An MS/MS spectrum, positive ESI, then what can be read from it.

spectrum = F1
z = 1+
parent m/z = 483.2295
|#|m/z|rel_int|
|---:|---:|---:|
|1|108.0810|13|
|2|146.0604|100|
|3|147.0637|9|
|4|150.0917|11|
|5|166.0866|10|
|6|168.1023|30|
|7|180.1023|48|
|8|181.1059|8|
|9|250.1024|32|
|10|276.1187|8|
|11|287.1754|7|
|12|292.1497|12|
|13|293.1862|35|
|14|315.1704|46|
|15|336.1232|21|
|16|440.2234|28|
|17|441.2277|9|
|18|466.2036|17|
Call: Neutral losses: NH3 to 466.2036, HNCO to 440.2234. By mass alone: 150.0917 C9H12NO+, 108.0810 C7H10N+. Tentative formulas, best first: C27H32FN2O5+, score 0.40; C22H35N4O6S+, score 0.08. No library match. Retention 229 s.

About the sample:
Source: Homo sapiens
Acquired on: Q Exactive
Preparation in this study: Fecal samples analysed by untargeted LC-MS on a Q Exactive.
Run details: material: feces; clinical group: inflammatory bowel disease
Dataset: IBD Stool Samples Metabolomics
Repository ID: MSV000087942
